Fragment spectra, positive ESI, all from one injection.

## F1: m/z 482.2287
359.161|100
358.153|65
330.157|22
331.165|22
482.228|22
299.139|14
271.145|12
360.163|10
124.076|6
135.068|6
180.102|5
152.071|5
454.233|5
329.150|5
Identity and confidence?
Ion C26H32N3O6+, likely [M+H]+ of C26H31N3O6; structure open. Class: Tetrapyrroles and derivatives. Estimated probability 0.79. Elutes at 4.1 min.
Annotated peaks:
  124.076 C7H10NO+
  152.071 C8H10NO2+
  180.102 C10H14NO2+
  271.145 C16H19N2O2+
  299.139 C17H19N2O3+
  329.150 C18H21N2O4+
  330.157 C18H22N2O4+•
  331.165 C18H23N2O4+
  358.153 C19H22N2O5+•
  359.161 C19H23N2O5+
  454.233 C25H32N3O5+ (CO lost)
  482.228 precursor

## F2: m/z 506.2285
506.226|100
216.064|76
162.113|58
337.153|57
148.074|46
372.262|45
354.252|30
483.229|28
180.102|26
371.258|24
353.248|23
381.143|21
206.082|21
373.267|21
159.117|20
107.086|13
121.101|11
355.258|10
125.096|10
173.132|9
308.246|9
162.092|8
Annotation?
Best ion formula, uncertain: C26H33N3NaO6+. This scan alone may not settle the call. Estimated probability 0.56. Elutes at 4.1 min.
Annotated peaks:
  107.086 C8H11+
  121.101 C9H13+
  125.096 C8H13O+
  148.074 C7H11NNaO+
  159.117 C12H15+
  162.092 C10H12NO+
  162.113 C7H16NO3+
  173.132 C13H17+
  180.102 C10H14NO2+
  206.082 C11H12NO3+
  216.064 C10H11NNaO3+
  337.153 C18H22N2NaO3+
  353.248 C24H33O2+
  381.143 C19H22N2NaO5+
  506.226 precursor

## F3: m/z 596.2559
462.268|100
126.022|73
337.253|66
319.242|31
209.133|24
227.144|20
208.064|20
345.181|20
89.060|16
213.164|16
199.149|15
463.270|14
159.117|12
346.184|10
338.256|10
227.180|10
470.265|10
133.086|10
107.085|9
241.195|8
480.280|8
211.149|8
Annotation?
The ion is C26H46NO10S2+. Class: Steroids and steroid derivatives. Estimated probability 0.97. Elutes at 4.1 min.
Annotated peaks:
  89.060 C4H9O2+
  107.085 C8H11+
  126.022 C2H8NO3S+
  133.086 C6H13O3+
  159.117 C12H15+
  199.149 C15H19+
  208.064 C7H14NO4S+
  209.133 C16H17+
  211.149 C16H19+
  213.164 C16H21+
  227.144 C16H19O+
  227.180 C17H23+
  241.195 C18H25+
  319.242 C24H31+
  337.253 C24H33O+

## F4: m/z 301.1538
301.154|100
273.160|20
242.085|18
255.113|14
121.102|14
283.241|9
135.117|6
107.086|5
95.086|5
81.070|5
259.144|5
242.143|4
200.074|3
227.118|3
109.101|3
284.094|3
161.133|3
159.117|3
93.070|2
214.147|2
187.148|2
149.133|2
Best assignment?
Losses from the precursor: CO to 273.160, C2H2O to 259.144, C2H6O to 255.113. Low-mass fragments fit 161.133 C12H17+, 159.117 C12H15+, 149.133 C11H17+, 135.117 C10H15+, 121.102 C9H13+, 109.101 C8H13+, 107.086 C8H11+, 95.086 C7H11+, 93.070 C7H9+, 81.070 C6H9+. No confident formula. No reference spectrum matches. Elutes at 4.1 min.

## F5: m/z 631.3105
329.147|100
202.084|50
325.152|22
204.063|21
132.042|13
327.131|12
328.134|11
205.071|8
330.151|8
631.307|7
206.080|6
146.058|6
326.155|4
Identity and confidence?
Best ion formula, uncertain: C33H44N4NaO7+. Estimated probability 0.51. Elutes at 4.1 min.
Annotated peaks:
  132.042 C6H7NNaO+
  146.058 C7H9NNaO+
  202.084 C10H13NNaO2+
  204.063 C9H11NNaO3+
  205.071 C8H13O6+
  206.080 C9H13NNaO3+
  328.134 C22H18NO2+
  631.307 precursor
Ranked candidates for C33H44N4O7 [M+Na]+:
  CCC1=C(C)C(Cc2[nH]c(Cc3[nH]c(CC4NC(=O)C(C)=C4CCO)c(C)c3CCC(=O)O)c(CCC(=O)O)c2C)NC1=O (0.25)
  not listed (0.75)

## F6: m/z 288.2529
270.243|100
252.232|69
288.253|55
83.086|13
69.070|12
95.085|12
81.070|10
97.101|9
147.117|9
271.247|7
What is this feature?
Tentatively the lipid SPB 16:1;O3 (C16H33NO3, [M+H]+). Estimated probability 0.52. Elutes at 4.1 min.
Annotated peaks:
  69.070 C5H9+
  81.070 C6H9+
  83.086 C6H11+
  95.085 C7H11+
  97.101 C7H13+
  147.117 C11H15+
  252.232 C16H30NO+ (2 H2O lost)
  270.243 C16H32NO2+ (H2O lost)
  288.253 precursor

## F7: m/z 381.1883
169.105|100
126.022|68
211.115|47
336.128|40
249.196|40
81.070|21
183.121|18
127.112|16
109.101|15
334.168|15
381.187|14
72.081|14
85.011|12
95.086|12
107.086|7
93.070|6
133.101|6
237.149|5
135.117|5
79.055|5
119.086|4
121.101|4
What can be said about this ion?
Low-mass fragments fit 135.117 C10H15+, 133.101 C10H13+, 127.112 C8H15O+, 109.101 C8H13+, 107.086 C8H11+, 95.086 C7H11+, 93.070 C7H9+, 81.070 C6H9+, 72.081 C4H10N+. Ranked ion formulas (unconfirmed): C16H33N2O4S2+, score 0.09. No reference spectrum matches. Elutes at 4.1 min.

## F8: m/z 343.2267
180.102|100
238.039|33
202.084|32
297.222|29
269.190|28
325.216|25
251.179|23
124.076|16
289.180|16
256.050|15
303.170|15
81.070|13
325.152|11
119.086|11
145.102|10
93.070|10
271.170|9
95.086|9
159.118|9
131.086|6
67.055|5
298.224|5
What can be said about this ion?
The ion is C22H31O3+. Much of the strong signal is not assigned to this ion. Elutes at 4.1 min.

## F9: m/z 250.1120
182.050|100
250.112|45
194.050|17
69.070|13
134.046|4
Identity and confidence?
Tentatively N-(3-methylbut-2-enyl)-2-methylsulfanyl-7H-purin-6-amine, CSc1nc(NCC=C(C)C)c2[nH]cnc2n1 (C11H15N5S, [M+H]+). Estimated probability 0.62. Elutes at 4.1 min.
Annotated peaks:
  69.070 C5H9+
  134.046 C5H4N5+
  182.050 C6H8N5S+ (C5H8 lost)
  194.050 C7H8N5S+ (C4H8 lost)
  250.112 precursor
Ranked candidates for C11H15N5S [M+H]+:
  N-(3-methylbut-2-enyl)-2-methylsulfanyl-7H-purin-6-amine, CSc1nc(NCC=C(C)C)c2[nH]cnc2n1 (0.62)
  not listed (0.38)

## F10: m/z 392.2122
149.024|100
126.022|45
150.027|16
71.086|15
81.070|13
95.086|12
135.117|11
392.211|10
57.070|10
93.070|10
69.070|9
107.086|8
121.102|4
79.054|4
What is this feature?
Best ion formula, uncertain: C18H34NO6S+. This scan alone may not settle the call. Estimated probability 0.61. Elutes at 4.2 min.
Annotated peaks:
  57.070 C4H9+
  69.070 C5H9+
  71.086 C5H11+
  79.054 C6H7+
  81.070 C6H9+
  93.070 C7H9+
  95.086 C7H11+
  107.086 C8H11+
  121.102 C9H13+
  126.022 C2H8NO3S+
  135.117 C10H15+
  149.024 C8H5O3+
  392.211 precursor

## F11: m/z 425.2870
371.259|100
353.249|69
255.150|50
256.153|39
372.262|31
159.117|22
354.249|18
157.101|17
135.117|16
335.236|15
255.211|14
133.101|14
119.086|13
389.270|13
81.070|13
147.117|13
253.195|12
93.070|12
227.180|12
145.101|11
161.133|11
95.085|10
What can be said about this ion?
Low-mass fragments fit 161.133 C12H17+, 159.117 C12H15+, 157.101 C12H13+, 147.117 C11H15+, 145.101 C11H13+, 135.117 C10H15+, 133.101 C10H13+, 119.086 C9H11+, 95.085 C7H11+, 93.070 C7H9+, 81.070 C6H9+. No confident formula. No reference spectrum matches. Elutes at 4.2 min.

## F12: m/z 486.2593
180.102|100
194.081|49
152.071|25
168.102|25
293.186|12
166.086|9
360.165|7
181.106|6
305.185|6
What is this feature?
Ion C26H36N3O6+, likely [M+H]+ of C26H35N3O6; structure open. Estimated probability 0.81. Elutes at 4.2 min.
Annotated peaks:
  152.071 C8H10NO2+
  166.086 C9H12NO2+
  168.102 C9H14NO2+
  180.102 C10H14NO2+
  194.081 C10H12NO3+
  293.186 C16H25N2O3+
  305.185 C17H25N2O3+
Ranked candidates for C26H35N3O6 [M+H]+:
  CCC1C(=O)NC(Cc2[nH]c(Cc3[nH]c(C=O)c(C)c3CCC(=O)O)c(CCC(=O)O)c2C)C1C (in silico) (0.12)
  not listed (0.88)

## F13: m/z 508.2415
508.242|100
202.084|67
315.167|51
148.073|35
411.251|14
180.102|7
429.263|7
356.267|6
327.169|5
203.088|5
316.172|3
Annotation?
Ion C26H35N3NaO6+, likely [M+Na]+ of C26H35N3O6; structure open. This ion alone may not settle the call. Estimated probability 0.75. Elutes at 4.2 min.
Annotated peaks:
  148.073 C7H11NNaO+
  180.102 C10H14NO2+
  202.084 C10H13NNaO2+
  315.167 C16H24N2NaO3+
  327.169 C17H24N2NaO3+
  429.263 C24H35N3O4+•
  508.242 precursor

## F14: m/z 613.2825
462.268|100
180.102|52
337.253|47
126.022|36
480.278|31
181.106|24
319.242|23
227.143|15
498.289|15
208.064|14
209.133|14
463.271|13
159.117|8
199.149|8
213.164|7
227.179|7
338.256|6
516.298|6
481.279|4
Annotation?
The ion is C26H49N2O10S2+. Class: Steroids and steroid derivatives. Estimated probability 0.96. Elutes at 4.2 min.
Annotated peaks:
  126.022 C2H8NO3S+
  159.117 C12H15+
  180.102 C10H14NO2+
  199.149 C15H19+
  208.064 C7H14NO4S+
  213.164 C16H21+
  227.143 C16H19O+
  227.179 C17H23+
  516.298 C26H46NO7S+ (H3NO3S lost)

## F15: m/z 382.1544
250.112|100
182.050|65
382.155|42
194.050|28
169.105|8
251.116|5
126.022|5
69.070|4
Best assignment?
Likely CSc1nc(NCC=C(C)C)c2ncn(C3OC(CO)C(O)C3O)c2n1 (C16H23N5O4S, [M+H]+). Class: Purine nucleosides. Estimated probability 0.74. Elutes at 4.2 min.
Annotated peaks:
  69.070 C5H9+ from *CC=C(C)C
  126.022 C2H8NO3S+
  169.105 C10H17S+
  182.050 C6H8N5S+
  194.050 C7H8N5S+
  250.112 C11H16N5S+ from *n1cnc2c(NCC=C(C)C)nc(SC)nc21
  382.155 precursor
Ranked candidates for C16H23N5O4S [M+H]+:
  CSc1nc(NCC=C(C)C)c2ncn(C3OC(CO)C(O)C3O)c2n1 (0.74)
  not listed (0.26)

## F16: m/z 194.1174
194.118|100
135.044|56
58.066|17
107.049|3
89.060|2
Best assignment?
Tentatively (4-carboxyphenyl)methyl-trimethylazanium, C[N+](C)(C)Cc1ccc(C(=O)O)cc1 (C11H16NO2, [M]+). Estimated probability 0.58. Elutes at 4.2 min.
Annotated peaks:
  58.066 C3H8N+
  107.049 C7H7O+ (C4H9NO lost)
  135.044 C8H7O2+ (C3H9N lost)
  194.118 precursor
Ranked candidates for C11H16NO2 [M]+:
  (4-carboxyphenyl)methyl-trimethylazanium, C[N+](C)(C)Cc1ccc(C(=O)O)cc1 (0.58)
  (3-carboxyphenyl)methyl-trimethylazanium, C[N+](C)(C)Cc1cccc(C(=O)O)c1 (0.06)
  not listed (0.36)

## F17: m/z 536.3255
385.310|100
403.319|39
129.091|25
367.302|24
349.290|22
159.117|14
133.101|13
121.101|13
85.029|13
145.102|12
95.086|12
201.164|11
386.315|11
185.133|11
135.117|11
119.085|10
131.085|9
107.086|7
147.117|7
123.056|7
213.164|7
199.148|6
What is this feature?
Best ion formula, uncertain: C26H50NO8S+. Elutes at 4.3 min.

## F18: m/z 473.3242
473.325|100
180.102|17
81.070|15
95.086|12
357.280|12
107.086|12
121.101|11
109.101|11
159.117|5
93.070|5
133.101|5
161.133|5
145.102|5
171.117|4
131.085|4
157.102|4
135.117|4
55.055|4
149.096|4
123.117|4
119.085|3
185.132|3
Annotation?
Ion C27H46NaO5+, likely [M+Na]+ of C27H46O5; structure open. Estimated probability 0.85. Elutes at 4.3 min.
Annotated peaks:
  55.055 C4H7+
  81.070 C6H9+
  93.070 C7H9+
  95.086 C7H11+
  107.086 C8H11+
  109.101 C8H13+
  119.085 C9H11+
  121.101 C9H13+
  123.117 C9H15+
  131.085 C10H11+
  133.101 C10H13+
  135.117 C10H15+
  145.102 C11H13+
  149.096 C10H13O+
  157.102 C12H13+
  159.117 C12H15+
  161.133 C12H17+
  171.117 C13H15+
  185.132 C14H17+
  357.280 C24H37O2+
  473.325 precursor

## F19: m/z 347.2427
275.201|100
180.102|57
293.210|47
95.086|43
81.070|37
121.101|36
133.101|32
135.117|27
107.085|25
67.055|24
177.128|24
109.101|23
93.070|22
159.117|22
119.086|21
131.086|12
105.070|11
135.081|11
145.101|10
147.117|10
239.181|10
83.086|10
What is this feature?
Ion C18H35O6+, likely [M+H]+ of C18H34O6; structure open. Estimated probability 0.94. Elutes at 4.3 min.
Annotated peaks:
  67.055 C5H7+
  81.070 C6H9+
  83.086 C6H11+
  93.070 C7H9+
  95.086 C7H11+
  105.070 C8H9+
  107.085 C8H11+
  109.101 C8H13+
  119.086 C9H11+
  121.101 C9H13+
  131.086 C10H11+
  133.101 C10H13+
  135.081 C9H11O+
  135.117 C10H15+
  145.101 C11H13+
  147.117 C11H15+
  159.117 C12H15+
  177.128 C12H17O+
  275.201 C18H27O2+ (H8O4 lost)
Ranked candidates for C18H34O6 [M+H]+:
  Phloionic acid, O=C(O)CCCCCCCC(O)C(O)CCCCCCCC(=O)O (0.30)
  not listed (0.70)

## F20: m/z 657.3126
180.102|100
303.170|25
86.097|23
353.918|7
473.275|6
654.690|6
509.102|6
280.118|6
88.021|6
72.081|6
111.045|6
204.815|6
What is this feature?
Low-mass fragments fit 111.045 C6H7O2+, 86.097 C5H12N+, 72.081 C4H10N+. Commonly read as 86.097 (leucine or isoleucine immonium), though other structures fit. No confident formula. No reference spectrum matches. Elutes at 4.3 min.

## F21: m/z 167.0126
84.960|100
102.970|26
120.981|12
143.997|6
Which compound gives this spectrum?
Likely inorganic or metal-containing ion. Estimated probability 0.80. Elutes at 4.3 min.

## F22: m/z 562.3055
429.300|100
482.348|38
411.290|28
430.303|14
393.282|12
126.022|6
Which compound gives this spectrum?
Best ion formula, uncertain: C27H48NO9S+. Elutes at 4.3 min.
